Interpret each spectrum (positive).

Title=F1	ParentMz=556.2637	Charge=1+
87.0439 = 7 C4H7O2+
89.0596 = 100 C4H9O2+
133.0858 = 65 C6H13O3+
177.1119 = 19 C8H17O4+
181.0498 = 4 C9H9O4+
347.1487 = 5
459.2795 = 40 C20H43O11+ (H3NO3S lost)
460.2839 = 5
476.3062 = 14
//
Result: [M+NH4]+ of C20H42O14S; best candidate, uncertain: O=S(=O)(O)OCCOCCOCCOCCOCCOCCOCCOCCOCCOCCO. Class: Organic sulfuric acids and derivatives. (p = 0.65). RT = 2.8 min.
Structure candidates for C20H42O14S [M+NH4]+, most likely first: 65% O=S(=O)(O)OCCOCCOCCOCCOCCOCCOCCOCCOCCOCCO; 35% something else

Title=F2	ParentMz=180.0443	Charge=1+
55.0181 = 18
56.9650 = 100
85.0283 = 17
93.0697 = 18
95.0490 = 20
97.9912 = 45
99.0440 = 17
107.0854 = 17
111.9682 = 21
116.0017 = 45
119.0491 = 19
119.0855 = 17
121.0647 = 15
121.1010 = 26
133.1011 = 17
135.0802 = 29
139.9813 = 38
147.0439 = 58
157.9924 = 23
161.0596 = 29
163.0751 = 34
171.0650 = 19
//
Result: Low-mass fragments fit 85.0283 C4H5O2+, 55.0181 C3H3O+. RT = 2.7 min

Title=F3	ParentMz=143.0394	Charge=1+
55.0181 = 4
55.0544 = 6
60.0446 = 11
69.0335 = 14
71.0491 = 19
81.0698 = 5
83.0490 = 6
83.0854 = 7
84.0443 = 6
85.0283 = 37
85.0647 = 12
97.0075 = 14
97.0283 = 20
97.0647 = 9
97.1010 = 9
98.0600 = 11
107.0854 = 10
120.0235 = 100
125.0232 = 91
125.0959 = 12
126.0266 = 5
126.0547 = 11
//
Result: Low-mass fragments fit 98.0600 C5H8NO+, 97.0647 C6H9O+, 84.0443 C4H6NO+, 83.0490 C5H7O+, 81.0698 C6H9+, 71.0491 C4H7O+, 69.0335 C4H5O+. RT = 2.7 min

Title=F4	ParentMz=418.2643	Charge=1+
73.0283 = 4 C3H5O2+
87.0440 = 100 C4H7O2+
89.0596 = 44 C4H9O2+
90.0629 = 7
113.0596 = 9 C6H9O2+
131.0702 = 17 C6H11O3+
133.0858 = 23 C6H13O3+
134.0891 = 5
175.0963 = 10 C8H15O4+
177.1119 = 6 C8H17O4+
351.2007 = 8 C16H31O8+ (CH9NO2 lost)
//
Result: Tentatively COC(O)COCCOCCOCCOCCOCCOCCOCCO or a related isomer (C17H36O10, [M+NH4]+). (p = 0.50). RT = 2.8 min.
Structure candidates for C17H36O10 [M+NH4]+, most likely first: 17% COC(O)COCCOCCOCCOCCOCCOCCOCCO; 83% something else

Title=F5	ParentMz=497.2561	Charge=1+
479.2456 = 59 C20H40NaO11+ (H2O lost)
480.2491 = 7
497.2560 = 100 C20H42NaO12+ (precursor)
//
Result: Tentatively OCCOCCOCCOCCOCCOOCCOCCOCCOCCOCCO or a related isomer (C20H42O12, [M+Na]+). Class: Organooxygen compounds. Another ion of the same compound would help confirm this. (p = 0.52). RT = 2.9 min

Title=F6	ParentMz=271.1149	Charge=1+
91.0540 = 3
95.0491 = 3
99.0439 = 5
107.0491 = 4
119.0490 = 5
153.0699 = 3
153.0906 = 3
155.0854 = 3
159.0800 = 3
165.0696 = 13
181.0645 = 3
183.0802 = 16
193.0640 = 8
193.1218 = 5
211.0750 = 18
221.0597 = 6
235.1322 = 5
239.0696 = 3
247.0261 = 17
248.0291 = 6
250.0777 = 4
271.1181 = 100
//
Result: Low-mass fragments fit 155.0854 C12H11+, 153.0699 C12H9+, 107.0491 C7H7O+, 99.0439 C5H7O2+, 95.0491 C6H7O+, 91.0540 C7H7+. RT = 2.9 min

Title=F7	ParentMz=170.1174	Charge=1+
55.0545 = 16 C4H7+
72.0443 = 19 C3H6NO+ (C6H10O lost)
79.0542 = 16 C6H7+ (C3H9NO2 lost)
81.0698 = 13 C6H9+ (C3H7NO2 lost)
83.0854 = 32 C6H11+ (C3H5NO2 lost)
85.0283 = 12 C4H5O2+ (C5H11N lost)
89.0708 = 35
93.0697 = 16 C7H9+ (C2H7NO2 lost)
97.0075 = 37
97.1010 = 35 C7H13+ (C2H3NO2 lost)
107.0854 = 44 C8H11+ (CH5NO2 lost)
120.0234 = 26
124.1119 = 23 C8H14N+ (CH2O2 lost)
125.0959 = 45 C8H13O+ (CH3NO lost)
128.9506 = 15
130.0078 = 36
135.0803 = 22 C9H11O+ (H2O + NH3 lost)
142.1224 = 17 C8H16NO+ (CO lost)
146.9612 = 18
148.0182 = 100
153.0908 = 22 C9H13O2+ (NH3 lost)
170.1174 = 39 C9H16NO2+ (precursor)
//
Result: The ion is C9H16NO2+. (p = 1.00). RT = 2.7 min

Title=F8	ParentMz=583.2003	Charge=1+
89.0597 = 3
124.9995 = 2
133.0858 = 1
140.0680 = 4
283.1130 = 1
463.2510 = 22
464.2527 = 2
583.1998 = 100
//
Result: Low-mass fragments fit 133.0858 C6H13O3+, 89.0597 C4H9O2+. RT = 2.7 min

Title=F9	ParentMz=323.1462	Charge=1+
71.0491 = 1 C4H7O+
85.0283 = 1 C4H5O2+
87.0439 = 2 C4H7O2+
89.0596 = 1 C4H9O2+
99.0442 = 2 C5H7O2+
101.0597 = 1 C5H9O2+
103.0388 = 2 C4H7O3+
115.0752 = 14 C6H11O2+
123.0800 = 1 C8H11O+
146.9819 = 2
151.0386 = 1 C8H7O3+
167.0679 = 2 C7H12NaO3+
179.0678 = 1 C8H12NaO3+
209.0184 = 17
232.0697 = 2
257.9817 = 1
263.1253 = 1 C13H20NaO4+ (C2H4O2 lost)
265.1044 = 1 C12H18NaO5+ (C3H6O lost)
281.9819 = 1
283.1513 = 1
305.1359 = 6 C15H22NaO5+ (H2O lost)
323.1460 = 100 C15H24NaO6+ (precursor)
//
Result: Best ion formula, uncertain: C15H24NaO6+. This scan alone may not settle the call. (p = 0.80). RT = 2.8 min

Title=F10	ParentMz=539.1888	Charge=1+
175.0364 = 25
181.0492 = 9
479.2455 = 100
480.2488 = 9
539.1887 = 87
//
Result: Best ion formula, uncertain: C27H32NaO10+. This scan alone may not settle the call. RT = 2.8 min

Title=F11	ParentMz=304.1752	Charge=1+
69.0334 = 4 C4H5O+
113.0596 = 100 C6H9O2+
137.0596 = 16 C8H9O2+
139.0389 = 12 C7H7O3+
151.0389 = 5 C8H7O3+
216.9923 = 5
251.0853 = 6
//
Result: [M+NH4]+ of C14H22O6; best candidate, uncertain: C=C(C)C(=O)OCCOCCOCCOC(=O)C(=C)C. (p = 0.64). RT = 2.7 min.
Structure candidates for C14H22O6 [M+NH4]+, most likely first: 64% C=C(C)C(=O)OCCOCCOCCOC(=O)C(=C)C; 3% 9,10-dihydro-(6R,11R,12R,14R)-colletodiol, CC1CC(O)C(O)CCC(=O)OC(C)CC=CC(=O)O1; 3% 8-[2-(2-methylprop-2-enoyloxy)ethoxy]-8-oxooctanoic acid, C=C(C)C(=O)OCCOC(=O)CCCCCCC(=O)O; 30% something else

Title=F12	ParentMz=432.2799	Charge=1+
87.0440 = 7 C4H7O2+
89.0596 = 100 C4H9O2+ (*CCOCCO)
133.0857 = 64 C6H13O3+ (*CCOCCOCCO)
177.1119 = 19 C8H17O4+ (*CCOCCOCCOCCO)
415.2532 = 23 C18H39O10+ (NH3 lost)
//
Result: Likely Nonaethylene glycol, OCCOCCOCCOCCOCCOCCOCCOCCOCCO (C18H38O10, [M+NH4]+). Class: Organooxygen compounds. (p = 0.88). RT = 2.8 min.
Structure candidates for C18H38O10 [M+NH4]+, most likely first: 88% Nonaethylene glycol, OCCOCCOCCOCCOCCOCCOCCOCCOCCO; 12% something else

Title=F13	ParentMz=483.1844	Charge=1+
123.0440 = 1 C7H7O2+
137.0596 = 3 C8H9O2+
138.0631 = 1
303.0865 = 1
335.0943 = 1 C11H20NaO10+
351.1408 = 1 C16H24NaO7+
483.1831 = 100 C21H32NaO11+ (precursor)
//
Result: Ion C21H32NaO11+, likely [M+Na]+ of C21H32O11; structure open. This scan alone may not settle the call. (p = 0.77). RT = 2.8 min

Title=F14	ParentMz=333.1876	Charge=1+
97.1012 = 1 C7H13+
125.0960 = 2 C8H13O+
137.0596 = 4 C8H9O2+
149.0595 = 9 C9H9O2+
167.0701 = 4 C9H11O3+
200.1029 = 4
215.1275 = 34 C11H19O4+
333.1878 = 100 C14H30NaO7+ (precursor)
//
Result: Ion C14H30NaO7+, likely [M+Na]+ of C14H30O7; structure open. Another ion of the same compound would help confirm this. (p = 0.83). RT = 2.9 min

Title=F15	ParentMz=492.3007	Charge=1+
73.0284 = 5 C3H5O2+
87.0440 = 100 C4H7O2+
89.0596 = 29 C4H9O2+
95.0490 = 4 C6H7O+
113.0596 = 17 C6H9O2+
131.0701 = 13 C6H11O3+
133.0858 = 17 C6H13O3+
157.0857 = 4 C8H13O3+
175.0963 = 7 C8H15O4+
177.1120 = 4 C8H17O4+
439.2529 = 6 C20H39O10+ (2 H2O + NH3 lost)
//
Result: Tentatively OCCOCCOCCOCCOCCOOCCOCCOCCOCCOCCO or a related isomer (C20H42O12, [M+NH4]+). Class: Organooxygen compounds. (p = 0.52). RT = 2.9 min.
Structure candidates for C20H42O12 [M+NH4]+, most likely first: 20% OCCOCCOCCOCCOCCOOCCOCCOCCOCCOCCO; 80% something else

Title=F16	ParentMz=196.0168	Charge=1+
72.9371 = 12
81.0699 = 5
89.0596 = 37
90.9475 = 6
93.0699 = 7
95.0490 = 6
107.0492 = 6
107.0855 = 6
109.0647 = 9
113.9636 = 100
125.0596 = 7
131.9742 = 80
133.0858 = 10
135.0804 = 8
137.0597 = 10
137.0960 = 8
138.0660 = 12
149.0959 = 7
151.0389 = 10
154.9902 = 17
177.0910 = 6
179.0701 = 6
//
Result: Probably not a sample metabolite as such: iron adduct ion, FeC6H10N3O+. (p = 0.73). RT = 2.8 min

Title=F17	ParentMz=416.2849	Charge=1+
59.0493 = 5 C3H7O+
87.0439 = 14 C4H7O2+
89.0596 = 100 C4H9O2+
103.0389 = 85 C4H7O3+
103.0752 = 9 C5H11O2+
107.0703 = 4 C4H11O3+
131.0701 = 6 C6H11O3+
133.0857 = 81 C6H13O3+
147.0650 = 11 C6H11O4+
177.1119 = 34 C8H17O4+
191.0911 = 7 C8H15O5+
221.1381 = 5 C10H21O5+
235.1173 = 6
283.1743 = 5 C12H27O7+
327.2010 = 5 C14H31O8+ (C4H11NO lost)
353.1797 = 5
371.2268 = 66 C16H35O9+ (C2H7N lost)
372.2302 = 8
399.1850 = 5
416.2845 = 20 C18H42NO9+ (precursor)
//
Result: Ion C18H42NO9+, likely [M+NH4]+ of C18H38O9; structure open. Class: Organooxygen compounds. (p = 0.76). RT = 2.7 min

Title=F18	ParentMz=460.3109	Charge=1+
87.0439 = 7 C4H7O2+
89.0596 = 100 C4H9O2+
103.0388 = 9 C4H7O3+
133.0858 = 80 C6H13O3+
177.1119 = 27 C8H17O4+
221.1383 = 6 C10H21O5+
415.2531 = 41 C18H39O10+ (C2H7N lost)
416.2566 = 5
460.3111 = 19 C20H46NO10+ (precursor)
//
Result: [M+NH4]+ of C20H42O10; best candidate, uncertain: PEG-10EO, CCOCCOCCOCCOCCOCCOCCOCCOCCOCCO. Class: Organooxygen compounds. (p = 0.55). RT = 2.8 min.
Structure candidates for C20H42O10 [M+NH4]+, most likely first: 55% PEG-10EO, CCOCCOCCOCCOCCOCCOCCOCCOCCOCCO; 45% something else

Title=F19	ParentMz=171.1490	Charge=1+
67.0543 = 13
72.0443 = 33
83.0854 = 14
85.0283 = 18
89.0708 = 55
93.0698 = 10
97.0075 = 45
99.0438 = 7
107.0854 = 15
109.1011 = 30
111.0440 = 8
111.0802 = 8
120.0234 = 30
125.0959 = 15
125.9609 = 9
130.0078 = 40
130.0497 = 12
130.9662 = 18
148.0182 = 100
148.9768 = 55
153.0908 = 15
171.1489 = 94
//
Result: The ion is C9H19N2O+. This scan alone may not settle the call. Much of the strong signal is not assigned to this ion. RT = 2.7 min

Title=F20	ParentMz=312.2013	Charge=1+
59.0493 = 16 C3H7O+
69.0335 = 7 C4H5O+
73.0284 = 9 C3H5O2+
85.0283 = 7 C4H5O2+
87.0440 = 100 C4H7O2+
89.0596 = 97 C4H9O2+
91.0541 = 16 C7H7+
99.0440 = 6 C5H7O2+
103.0753 = 17 C5H11O2+
107.0701 = 10 C4H11O3+
131.0702 = 38 C6H11O3+
133.0858 = 64 C6H13O3+
149.0231 = 6
151.0388 = 42 C8H7O3+
175.0963 = 28
177.1119 = 14 C8H17O4+
207.1224 = 7 C9H19O5+
209.1382 = 9 C9H21O5+
211.0750 = 6
219.1222 = 5 C10H19O5+ (C3H11NO2 lost)
295.1766 = 6
312.2013 = 57 C13H30NO7+ (precursor)
//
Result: Ion C13H30NO7+, likely [M+NH4]+ of C13H26O7; structure open. (p = 0.77). RT = 2.7 min.
Structure candidates for C13H26O7 [M+NH4]+, most likely first: 29% COCCOCCOCCOCCOCCC(=O)OC; 4% OCCOCCOCCOCCOCCOCC1CO1; 4% COCCOCCOCCOCCOCCOCC=O; 63% something else

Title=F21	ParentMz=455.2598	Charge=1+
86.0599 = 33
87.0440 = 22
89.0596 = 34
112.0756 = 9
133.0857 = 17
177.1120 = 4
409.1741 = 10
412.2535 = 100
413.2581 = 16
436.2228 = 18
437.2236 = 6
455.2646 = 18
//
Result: Precursor loses HNCO to 412.2535. Low-mass fragments fit 133.0857 C6H13O3+, 112.0756 C6H10NO+, 89.0596 C4H9O2+, 87.0440 C4H7O2+, 86.0599 C4H8NO+. Candidate ion formulas, none certain: C19H39N2O10+ 0.27. RT = 2.7 min

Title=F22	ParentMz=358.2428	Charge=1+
59.0494 = 72 C3H7O+
86.0963 = 8
87.0440 = 8 C4H7O2+
89.0596 = 80 C4H9O2+
103.0753 = 100 C5H11O2+ (*CCOCCOC)
114.0912 = 7
133.0858 = 52 C6H13O3+
147.1015 = 39 C7H15O3+ (*CCOCCOCCOC)
177.1118 = 17 C8H17O4+
250.0781 = 7
341.2166 = 44 C15H33O8+ (NH3 lost)
342.2206 = 4
//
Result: Likely COCCOCCOCCOCCOCCOCCOCCO (C15H32O8, [M+NH4]+). Class: Organooxygen compounds. (p = 0.74). RT = 2.8 min.
Structure candidates for C15H32O8 [M+NH4]+, most likely first: 74% COCCOCCOCCOCCOCCOCCOCCO; 26% something else

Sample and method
Source given for the study: built environment
MS platform: Q Exactive
Extract: 50% ethanol
Surface location: floor_Lab
Material: linoleum surface swab
Setting: research building
Method: C18 positive ESI Q Exactive Plus
Title: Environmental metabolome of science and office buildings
Tags: built environment
